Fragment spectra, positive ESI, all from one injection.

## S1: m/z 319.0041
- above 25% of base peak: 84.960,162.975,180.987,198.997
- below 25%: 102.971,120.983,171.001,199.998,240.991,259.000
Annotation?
Likely inorganic or metal-containing ion. Observed at 476 s.

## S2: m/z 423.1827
- above 25% of base peak: 165.018 [C8H5O4+],183.029 [C8H7O5+],301.071 [C16H13O6+]
- below 25%: 107.048 [C7H7O+],123.011,135.117 [C10H15+],139.038 [C7H7O3+],141.020,179.034 [C9H7O4+],302.076
Annotation?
Tentative composition C25H27O6+. This scan alone may not settle the call. Observed at 211 s.

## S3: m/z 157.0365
- above 25% of base peak: 79.022 [C2H7OS+ (C2H6OS lost)]
- below 25%: 80.022,86.003,95.012,104.015
What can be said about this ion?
Tentative composition C4H13O2S2+. This scan alone may not settle the call. Observed at 478 s.

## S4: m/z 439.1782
- above 25% of base peak: 107.050 [C7H7O+],109.102 [C8H13+],165.018 [C8H5O4+],171.078,177.018 [C9H5O4+],239.071 [C15H11O3+],267.064 [C16H11O4+],295.061 [C17H11O5+],393.174 [C24H25O5+ (CH2O2 lost)],439.176 [C25H27O7+ (precursor)]
What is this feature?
C25H27O7+; most likely C25H26O7 as [M+H]+. No structure assigned. This scan alone may not settle the call. Observed at 207 s.

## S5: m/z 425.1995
- above 25% of base peak: 165.018 [C8H5O4+],183.028 [C8H7O5+],285.074 [C16H13O5+],425.196 [C25H29O6+ (precursor)]
- below 25%: 147.040,166.022,231.061,287.126 [C17H19O4+],302.075,305.143
Which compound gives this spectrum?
C25H29O6+; most likely C25H28O6 as [M+H]+. No structure assigned. Class: Flavonoids. Observed at 225 s.
Possible structures for C25H28O6 [M+H]+ (probability): C=C(C)C(O)CCC(C)=CCc1c(O)cc(O)c2c1OC(c1ccc(O)cc1)CC2=O, p=0.19 | CC(=CCc1c(O)cc(O)c2c1OC(c1ccc(O)cc1)CC2=O)CC=CC(C)(C)O (in silico), p=0.04 | other, p=0.77

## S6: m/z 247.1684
- above 25% of base peak: 124.087 [C6H10N3+]
- below 25%: 83.060 [C4H7N2+],107.060 [C6H7N2+],148.088 [C8H10N3+ (C4H9N3 lost)],165.118,166.082
What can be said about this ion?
Tentative composition C12H19N6+. Observed at 469 s.

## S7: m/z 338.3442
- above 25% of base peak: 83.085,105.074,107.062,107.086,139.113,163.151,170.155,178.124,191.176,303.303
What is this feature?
The ion is C22H44NO+. This scan alone may not settle the call. Observed at 315 s.

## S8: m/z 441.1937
- above 25% of base peak: 107.051 [C7H7O+],165.019 [C8H5O4+],183.029 [C8H7O5+],255.066 [C15H11O4+],301.070 [C16H13O6+],441.191 [C25H29O7+ (precursor)]
- below 25%: 139.040 [C7H7O3+],179.035 [C9H7O4+],305.140 [C17H21O5+],395.187 [C24H27O5+ (CH2O2 lost)]
Annotation?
Tentative composition C25H29O7+. This scan alone may not settle the call. Observed at 208 s.

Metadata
MS platform: Maxis II HD Bruker q-TOF
Preparation in this study: Pooled pure compounds per plate column, analysed by LC-ESI-MS/MS on a Maxis II HD Bruker q-TOF in positive mode with one LC method.
Study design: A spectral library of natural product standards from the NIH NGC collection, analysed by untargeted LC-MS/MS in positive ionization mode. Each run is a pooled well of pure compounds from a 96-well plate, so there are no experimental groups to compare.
This injection: run type: standard
Data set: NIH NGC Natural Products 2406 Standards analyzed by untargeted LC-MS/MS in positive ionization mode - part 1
